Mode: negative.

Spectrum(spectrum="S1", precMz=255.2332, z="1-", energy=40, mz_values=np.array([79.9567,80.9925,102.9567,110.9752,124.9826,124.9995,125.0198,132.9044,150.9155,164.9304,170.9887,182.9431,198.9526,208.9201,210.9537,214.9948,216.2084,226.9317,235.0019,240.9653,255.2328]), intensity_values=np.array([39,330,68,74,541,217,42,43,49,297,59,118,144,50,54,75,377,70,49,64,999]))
Ion formula C16H31O2-; adduct and structure open. May be an in-source fragment. The spectrum may be mixed. Retention 11.9 min.

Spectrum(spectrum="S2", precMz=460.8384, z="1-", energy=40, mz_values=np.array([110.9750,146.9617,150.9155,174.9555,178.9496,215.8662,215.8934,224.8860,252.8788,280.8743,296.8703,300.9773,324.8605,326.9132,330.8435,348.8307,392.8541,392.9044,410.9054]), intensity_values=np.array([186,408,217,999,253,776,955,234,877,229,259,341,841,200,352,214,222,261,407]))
Likely inorganic or metal-containing ion. Retention 12.0 min.

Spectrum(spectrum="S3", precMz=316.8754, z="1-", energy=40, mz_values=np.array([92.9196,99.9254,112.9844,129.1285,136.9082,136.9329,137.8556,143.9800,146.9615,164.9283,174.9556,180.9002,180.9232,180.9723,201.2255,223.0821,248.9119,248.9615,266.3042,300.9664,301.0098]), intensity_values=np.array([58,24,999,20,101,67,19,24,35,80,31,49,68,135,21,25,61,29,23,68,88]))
Likely inorganic or metal-containing ion. The spectrum may be mixed. Retention 12.0 min.

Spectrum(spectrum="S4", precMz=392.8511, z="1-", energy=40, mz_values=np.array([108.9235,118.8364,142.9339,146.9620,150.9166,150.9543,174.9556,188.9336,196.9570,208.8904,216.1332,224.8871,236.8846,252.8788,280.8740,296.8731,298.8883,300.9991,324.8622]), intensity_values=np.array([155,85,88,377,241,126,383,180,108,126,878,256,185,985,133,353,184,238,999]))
Likely inorganic or metal-containing ion. The spectrum may be mixed. Retention 12.0 min.

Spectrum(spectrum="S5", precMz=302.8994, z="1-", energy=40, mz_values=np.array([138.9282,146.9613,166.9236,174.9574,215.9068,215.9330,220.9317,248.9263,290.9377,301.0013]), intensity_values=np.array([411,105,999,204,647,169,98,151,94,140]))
Likely inorganic or metal-containing ion. Retention 12.0 min.

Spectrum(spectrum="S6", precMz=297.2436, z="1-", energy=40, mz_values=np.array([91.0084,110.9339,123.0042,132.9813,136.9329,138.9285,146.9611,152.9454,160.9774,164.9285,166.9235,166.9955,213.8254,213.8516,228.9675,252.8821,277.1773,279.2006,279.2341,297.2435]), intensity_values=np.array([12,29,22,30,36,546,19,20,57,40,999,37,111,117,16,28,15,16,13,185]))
Likely inorganic or metal-containing ion. The spectrum may be mixed. Retention 12.0 min.

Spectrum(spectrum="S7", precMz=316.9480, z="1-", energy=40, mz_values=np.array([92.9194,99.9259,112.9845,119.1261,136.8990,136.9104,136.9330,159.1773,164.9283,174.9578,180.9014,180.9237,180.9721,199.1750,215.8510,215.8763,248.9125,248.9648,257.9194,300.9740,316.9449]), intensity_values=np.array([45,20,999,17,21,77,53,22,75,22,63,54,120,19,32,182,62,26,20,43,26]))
Likely inorganic or metal-containing ion. Retention 12.0 min.

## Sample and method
Organism: Triticum aestivum
Mass spectrometer: Thermo Q Exactive HF-X Orbitrap
Preparation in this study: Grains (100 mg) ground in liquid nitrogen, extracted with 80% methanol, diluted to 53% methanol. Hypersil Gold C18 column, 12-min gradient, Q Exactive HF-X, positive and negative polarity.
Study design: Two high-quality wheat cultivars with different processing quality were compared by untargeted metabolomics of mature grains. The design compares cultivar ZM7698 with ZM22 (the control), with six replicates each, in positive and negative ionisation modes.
Material: grain
Method: negative polarity, C18
Strain: Zhoumai 22
Extract: 80% methanol
Title: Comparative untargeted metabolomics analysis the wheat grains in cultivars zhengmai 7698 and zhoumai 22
